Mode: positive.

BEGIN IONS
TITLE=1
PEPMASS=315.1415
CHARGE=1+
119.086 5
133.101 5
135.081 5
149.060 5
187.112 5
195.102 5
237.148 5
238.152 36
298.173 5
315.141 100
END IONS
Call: Ion C13H24NaO7+, likely [M+Na]+ of C13H24O7; structure open. Another ion of the same compound would help confirm this. Estimated probability 0.75. RT 386 s.
Annotated peaks: 119.086 = C9H11+; 133.101 = C10H13+; 135.081 = C9H11O+; 149.060 = C9H9O2+; 195.102 = C11H15O3+; 315.141 = C13H24NaO7+ (precursor)

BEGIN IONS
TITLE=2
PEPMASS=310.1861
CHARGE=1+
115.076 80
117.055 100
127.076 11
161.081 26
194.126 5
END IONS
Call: Ion C13H28NO7+, likely [M+NH4]+ of C13H24O7; structure open. Estimated probability 0.80. RT 386 s.
Annotated peaks: 115.076 = C6H11O2+; 117.055 = C5H9O3+; 127.076 = C7H11O2+; 161.081 = C7H13O4+

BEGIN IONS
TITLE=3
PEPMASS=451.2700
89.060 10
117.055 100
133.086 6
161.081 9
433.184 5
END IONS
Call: Ion formula probably C25H39O7+. This scan alone may not settle the call. Estimated probability 0.73. RT 388 s.
Annotated peaks: 117.055 = C5H9O3+; 161.081 = C7H13O4+

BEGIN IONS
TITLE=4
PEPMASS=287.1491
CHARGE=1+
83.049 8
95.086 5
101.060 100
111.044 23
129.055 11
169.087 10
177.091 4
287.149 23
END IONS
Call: Ion formula probably C14H23O6+. Estimated probability 0.88. RT 389 s.
Annotated peaks: 83.049 = C5H7O+; 95.086 = C7H11+; 101.060 = C5H9O2+; 111.044 = C6H7O2+; 129.055 = C6H9O3+; 169.087 = C9H13O3+; 177.091 = C11H13O2+; 287.149 = C14H23O6+ (precursor)

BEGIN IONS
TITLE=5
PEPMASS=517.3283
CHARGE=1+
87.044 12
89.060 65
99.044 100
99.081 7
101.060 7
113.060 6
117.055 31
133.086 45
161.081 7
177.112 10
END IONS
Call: Fragments with one fitting formula: 161.081 C7H13O4+, 133.086 C6H13O3+, 117.055 C5H9O3+, 113.060 C6H9O2+, 101.060 C5H9O2+, 99.081 C6H11O+, 99.044 C5H7O2+, 89.060 C4H9O2+, 87.044 C4H7O2+. Commonly read as 133.086 (polyethylene glycol unit), 89.060 (polyethylene glycol unit), though other structures fit. RT 390 s.

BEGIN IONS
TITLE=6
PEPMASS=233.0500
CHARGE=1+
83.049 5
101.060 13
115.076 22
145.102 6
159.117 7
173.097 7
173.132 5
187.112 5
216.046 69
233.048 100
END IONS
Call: Ion C12H10ClN2O+, likely [M+H]+ of C12H9ClN2O; structure open. Estimated probability 0.71. RT 390 s.
Annotated peaks: 83.049 = C5H7O+; 216.046 = C12H9ClN2+•; 233.048 = C12H10ClN2O+ (precursor)

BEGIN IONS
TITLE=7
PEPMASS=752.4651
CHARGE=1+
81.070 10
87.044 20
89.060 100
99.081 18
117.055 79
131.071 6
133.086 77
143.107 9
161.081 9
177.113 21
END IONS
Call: Ion formula probably C33H70NO17+. Estimated probability 0.67. RT 390 s.
Annotated peaks: 81.070 = C6H9+; 87.044 = C4H7O2+; 89.060 = C4H9O2+; 99.081 = C6H11O+; 117.055 = C5H9O3+; 131.071 = C6H11O3+; 133.086 = C6H13O3+; 143.107 = C8H15O2+; 161.081 = C7H13O4+; 177.113 = C8H17O4+

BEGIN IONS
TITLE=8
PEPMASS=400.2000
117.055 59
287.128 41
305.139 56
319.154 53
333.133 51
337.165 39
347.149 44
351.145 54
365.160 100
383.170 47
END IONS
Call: Fragments with one fitting formula: 117.055 C5H9O3+. RT 391 s.

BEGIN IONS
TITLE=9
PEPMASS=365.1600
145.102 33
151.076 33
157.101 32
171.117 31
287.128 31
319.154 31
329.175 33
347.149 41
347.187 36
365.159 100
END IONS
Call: Ion C19H25O7+, likely [M+H]+ of C19H24O7; structure open. Estimated probability 0.86. RT 392 s.
Annotated peaks: 145.102 = C11H13+; 151.076 = C9H11O2+; 157.101 = C12H13+; 171.117 = C13H15+; 287.128 = C17H19O4+ (loss of C2H6O3); 319.154 = C18H23O5+ (loss of CH2O2); 347.149 = C19H23O6+ (loss of H2O); 365.159 = C19H25O7+ (precursor)

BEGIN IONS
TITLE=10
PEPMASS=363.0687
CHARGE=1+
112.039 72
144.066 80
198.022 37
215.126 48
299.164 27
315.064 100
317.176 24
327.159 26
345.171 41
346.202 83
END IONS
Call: Ion formula probably C13H19N2O6S2+. This scan alone may not settle the call. RT 392 s.

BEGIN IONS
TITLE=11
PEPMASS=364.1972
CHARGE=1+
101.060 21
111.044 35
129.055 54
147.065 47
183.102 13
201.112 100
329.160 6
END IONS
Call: [M+NH4]+ of C16H26O8; best candidate, uncertain: 6-[4-(5-carboxypentanoyloxy)butoxy]-6-oxohexanoic acid, O=C(O)CCCCC(=O)OCCCCOC(=O)CCCCC(=O)O. Estimated probability 0.63. RT 393 s.
Possible structures for C16H26O8 [M+NH4]+ (probability): 63% 6-[4-(5-carboxypentanoyloxy)butoxy]-6-oxohexanoic acid, O=C(O)CCCCC(=O)OCCCCOC(=O)CCCCC(=O)O; 15% 6-[3-(5-carboxypentanoyloxy)butoxy]-6-oxohexanoic acid, CC(CCOC(=O)CCCCC(=O)O)OC(=O)CCCCC(=O)O; 22% other
Annotated peaks: 101.060 = C5H9O2+; 111.044 = C6H7O2+; 129.055 = C6H9O3+; 147.065 = C6H11O4+; 183.102 = C10H15O3+; 201.112 = C10H17O4+; 329.160 = C16H25O7+ (loss of H2O + NH3)

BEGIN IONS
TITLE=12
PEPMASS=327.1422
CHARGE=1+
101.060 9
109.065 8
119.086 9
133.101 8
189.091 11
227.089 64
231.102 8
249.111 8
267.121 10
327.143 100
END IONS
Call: Ion C14H24NaO7+, likely [M+Na]+ of C14H24O7; structure open. This scan alone may not settle the call. Estimated probability 0.92. RT 396 s.
Annotated peaks: 101.060 = C5H9O2+; 109.065 = C7H9O+; 119.086 = C9H11+; 133.101 = C10H13+; 189.091 = C12H13O2+; 227.089 = C9H16NaO5+; 231.102 = C14H15O3+ (loss of H9NaO4); 267.121 = C12H20NaO5+ (loss of C2H4O2); 327.143 = C14H24NaO7+ (precursor)

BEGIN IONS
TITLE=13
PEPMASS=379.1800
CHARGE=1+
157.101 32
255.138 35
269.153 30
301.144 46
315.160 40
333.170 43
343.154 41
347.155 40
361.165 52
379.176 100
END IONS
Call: Reads as calcium adduct ion (CaC16H34NO4Cl+). Estimated probability 0.55. RT 396 s.

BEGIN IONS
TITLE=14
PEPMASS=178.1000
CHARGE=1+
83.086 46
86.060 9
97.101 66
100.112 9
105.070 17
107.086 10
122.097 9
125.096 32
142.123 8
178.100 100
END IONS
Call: [M+H]+ of C8H16ClNO; best candidate, uncertain: 8-chlorooctanamide, NC(=O)CCCCCCCCl. Estimated probability 0.63. RT 397 s.
Possible structures for C8H16ClNO [M+H]+ (probability): 63% 8-chlorooctanamide, NC(=O)CCCCCCCCl; 37% other
Annotated peaks: 83.086 = C6H11+ (loss of C2H6ClNO); 86.060 = C4H8NO+ (loss of C4H9Cl); 97.101 = C7H13+ (loss of CH4ClNO); 100.112 = C6H14N+ (loss of C2H3ClO); 142.123 = C8H16NO+ (loss of HCl); 178.100 = C8H17ClNO+ (precursor)

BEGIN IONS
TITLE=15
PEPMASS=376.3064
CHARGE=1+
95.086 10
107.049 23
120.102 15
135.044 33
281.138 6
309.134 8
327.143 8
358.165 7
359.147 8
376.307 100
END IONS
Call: Ion formula probably C20H42NO5+. This scan alone may not settle the call. Estimated probability 0.80. RT 397 s.
Annotated peaks: 95.086 = C7H11+; 107.049 = C7H7O+; 120.102 = C5H14NO2+; 135.044 = C8H7O2+; 376.307 = C20H42NO5+ (precursor)

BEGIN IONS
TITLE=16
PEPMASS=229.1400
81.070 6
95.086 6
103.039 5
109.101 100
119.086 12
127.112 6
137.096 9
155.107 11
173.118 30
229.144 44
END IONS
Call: No confident match or formula. RT 398 s.

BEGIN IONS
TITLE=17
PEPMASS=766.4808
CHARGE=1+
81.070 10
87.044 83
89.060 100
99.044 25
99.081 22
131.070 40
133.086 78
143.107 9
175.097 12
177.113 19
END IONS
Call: Ion C34H72NO17+, likely [M+NH4]+ of C34H68O17; structure open. Estimated probability 0.90. RT 398 s.
Annotated peaks: 81.070 = C6H9+; 87.044 = C4H7O2+; 89.060 = C4H9O2+; 99.044 = C5H7O2+; 99.081 = C6H11O+; 131.070 = C6H11O3+; 133.086 = C6H13O3+; 143.107 = C8H15O2+; 175.097 = C8H15O4+; 177.113 = C8H17O4+

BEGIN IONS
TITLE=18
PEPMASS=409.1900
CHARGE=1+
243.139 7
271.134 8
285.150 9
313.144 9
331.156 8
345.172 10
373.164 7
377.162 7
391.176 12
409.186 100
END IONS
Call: Reads as calcium adduct ion (CaC17H36NO5Cl+). Estimated probability 0.63. RT 398 s.

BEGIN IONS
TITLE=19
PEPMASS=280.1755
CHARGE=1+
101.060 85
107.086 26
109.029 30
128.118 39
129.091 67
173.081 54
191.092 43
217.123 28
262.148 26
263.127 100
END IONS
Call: Ion C12H26NO6+, likely [M+NH4]+ of C12H22O6; structure open. This scan alone may not settle the call. Estimated probability 0.92. RT 400 s.
Possible structures for C12H22O6 [M+NH4]+ (probability): 13% bis(2-methoxypropyl) butanedioate, COC(C)COC(=O)CCC(=O)OCC(C)OC; 11% bis(3-methoxypropyl) butanedioate, COCCCOC(=O)CCC(=O)OCCCOC (in silico); 3% bis(2-methoxypropyl) 2-methylpropanedioate, COC(C)COC(=O)C(C)C(=O)OCC(C)OC; 73% other
Annotated peaks: 101.060 = C5H9O2+; 107.086 = C8H11+; 109.029 = C6H5O2+; 129.091 = C7H13O2+; 191.092 = C8H15O5+ (loss of C4H11NO)

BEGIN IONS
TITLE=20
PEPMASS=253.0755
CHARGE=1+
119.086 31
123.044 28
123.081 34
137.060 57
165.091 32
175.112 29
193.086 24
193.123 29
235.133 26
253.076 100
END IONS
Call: Ion formula probably C14H15NaOP+. Another ion of the same compound would help confirm this. RT 400 s.

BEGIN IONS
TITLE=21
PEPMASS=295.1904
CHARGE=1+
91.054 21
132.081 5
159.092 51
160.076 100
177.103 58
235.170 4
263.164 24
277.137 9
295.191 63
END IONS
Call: Composition C17H27O4+; not identified further. This scan alone may not settle the call. Some main peaks are unassigned, so the spectrum may be mixed. RT 400 s.

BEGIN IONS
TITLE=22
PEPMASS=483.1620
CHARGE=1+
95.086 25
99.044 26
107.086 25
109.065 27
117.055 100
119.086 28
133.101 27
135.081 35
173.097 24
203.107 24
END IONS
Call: Ion formula probably C28H30NaO2P2+. Another ion of the same compound would help confirm this. RT 401 s.

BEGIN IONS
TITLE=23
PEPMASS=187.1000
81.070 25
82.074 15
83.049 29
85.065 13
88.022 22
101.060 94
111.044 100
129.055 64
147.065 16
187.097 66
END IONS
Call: Fragments with one fitting formula: 81.070 C6H9+. RT 403 s.

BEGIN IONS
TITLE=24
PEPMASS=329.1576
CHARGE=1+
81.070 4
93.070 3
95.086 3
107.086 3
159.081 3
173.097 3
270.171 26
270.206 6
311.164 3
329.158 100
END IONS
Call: Composition C14H26NaO7+; not identified further. Another ion of the same compound would help confirm this. Estimated probability 0.91. RT 403 s.
Annotated peaks: 81.070 = C6H9+; 93.070 = C7H9+; 95.086 = C7H11+; 107.086 = C8H11+; 159.081 = C11H11O+; 173.097 = C12H13O+; 329.158 = C14H26NaO7+ (precursor)

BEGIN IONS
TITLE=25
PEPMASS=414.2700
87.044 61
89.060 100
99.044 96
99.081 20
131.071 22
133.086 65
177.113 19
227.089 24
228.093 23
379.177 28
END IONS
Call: Ion formula probably C18H40NO9+. Estimated probability 0.67. RT 404 s.
Annotated peaks: 87.044 = C4H7O2+; 89.060 = C4H9O2+; 99.044 = C5H7O2+; 99.081 = C6H11O+; 131.071 = C6H11O3+; 133.086 = C6H13O3+; 177.113 = C8H17O4+

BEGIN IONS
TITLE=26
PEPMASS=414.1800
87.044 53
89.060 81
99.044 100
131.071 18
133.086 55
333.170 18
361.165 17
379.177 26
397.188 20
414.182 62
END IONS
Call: Fragments with one fitting formula: 133.086 C6H13O3+, 131.071 C6H11O3+, 99.044 C5H7O2+, 89.060 C4H9O2+, 87.044 C4H7O2+. Commonly read as 133.086 (polyethylene glycol unit), 89.060 (polyethylene glycol unit), though other structures fit. Formula candidates: C16H34NO7P2+ (95% of fragment height). RT 404 s.

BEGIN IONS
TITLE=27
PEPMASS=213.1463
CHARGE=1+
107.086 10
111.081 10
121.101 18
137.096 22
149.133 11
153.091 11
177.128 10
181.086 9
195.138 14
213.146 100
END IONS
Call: Composition C10H22NaO3+; not identified further. Another ion of the same compound would help confirm this. RT 405 s.

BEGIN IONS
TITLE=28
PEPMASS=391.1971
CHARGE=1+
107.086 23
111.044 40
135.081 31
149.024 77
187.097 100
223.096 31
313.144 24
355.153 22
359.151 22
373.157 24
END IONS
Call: Ion C18H31O9+, likely [M+H]+ of C18H30O9; structure open. This scan alone may not settle the call. Estimated probability 0.92. RT 405 s.
Annotated peaks: 107.086 = C8H11+; 111.044 = C6H7O2+; 135.081 = C9H11O+; 149.024 = C8H5O3+; 187.097 = C9H15O4+

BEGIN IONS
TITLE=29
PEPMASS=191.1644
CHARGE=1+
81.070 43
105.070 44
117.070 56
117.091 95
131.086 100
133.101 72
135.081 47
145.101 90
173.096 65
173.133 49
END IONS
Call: Ion C10H23O3+, likely [M+H]+ of C10H22O3; structure open. Some main peaks are unassigned, so the spectrum may be mixed. RT 405 s.

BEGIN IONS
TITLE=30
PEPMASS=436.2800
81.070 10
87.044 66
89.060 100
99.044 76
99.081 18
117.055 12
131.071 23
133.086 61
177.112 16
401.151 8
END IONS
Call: Ion formula probably C23H38N3O5+. This scan alone may not settle the call. Estimated probability 0.78. RT 406 s.
Annotated peaks: 81.070 = C6H9+; 87.044 = C4H7O2+; 99.044 = C5H7O2+; 99.081 = C6H11O+; 117.055 = C5H9O3+; 131.071 = C6H11O3+

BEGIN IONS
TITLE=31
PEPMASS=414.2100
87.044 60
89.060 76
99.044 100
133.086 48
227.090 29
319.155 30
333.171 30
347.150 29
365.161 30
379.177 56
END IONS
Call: Ion C18H33NNaO8+, likely [M+Na]+ of C18H33NO8; structure open. Another ion of the same compound would help confirm this. Estimated probability 0.75. RT 406 s.
Annotated peaks: 87.044 = C4H7O2+; 89.060 = C4H9O2+; 99.044 = C5H7O2+; 133.086 = C6H13O3+; 227.090 = C9H16NaO5+; 319.155 = C18H23O5+ (loss of H10NNaO3)

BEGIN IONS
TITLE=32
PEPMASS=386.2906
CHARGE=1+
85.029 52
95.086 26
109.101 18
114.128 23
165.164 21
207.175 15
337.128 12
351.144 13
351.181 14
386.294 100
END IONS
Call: Fragments with one fitting formula: 165.164 C12H21+, 114.128 C7H16N+, 109.101 C8H13+, 95.086 C7H11+, 85.029 C4H5O2+. Formula candidates: C21H40NO5+ (53% of fragment height). RT 406 s.

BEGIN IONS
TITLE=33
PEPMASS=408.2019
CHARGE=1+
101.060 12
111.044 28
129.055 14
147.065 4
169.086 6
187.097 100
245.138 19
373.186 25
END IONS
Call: Ion formula probably C21H30NO7+. Another ion of the same compound would help confirm this. Estimated probability 0.87. RT 407 s.
Annotated peaks: 101.060 = C5H9O2+; 111.044 = C6H7O2+; 129.055 = C6H9O3+; 147.065 = C6H11O4+; 169.086 = C9H13O3+; 187.097 = C9H15O4+; 245.138 = C12H21O5+

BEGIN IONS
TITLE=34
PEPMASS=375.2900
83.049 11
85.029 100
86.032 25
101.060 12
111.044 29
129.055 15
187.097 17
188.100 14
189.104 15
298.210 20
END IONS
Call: Fragments with one fitting formula: 129.055 C6H9O3+, 111.044 C6H7O2+, 101.060 C5H9O2+, 85.029 C4H5O2+, 83.049 C5H7O+. Formula candidates: C24H39O3+ (53% of fragment height). RT 408 s.

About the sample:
Source given for the study: environmental samples
MS platform: Q Exactive
Study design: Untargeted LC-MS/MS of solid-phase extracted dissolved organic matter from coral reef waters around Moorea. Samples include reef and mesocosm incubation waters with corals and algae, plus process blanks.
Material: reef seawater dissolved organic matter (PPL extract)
Setting: coral reef, Moorea
Extract: solid-phase extraction (PPL)
Project: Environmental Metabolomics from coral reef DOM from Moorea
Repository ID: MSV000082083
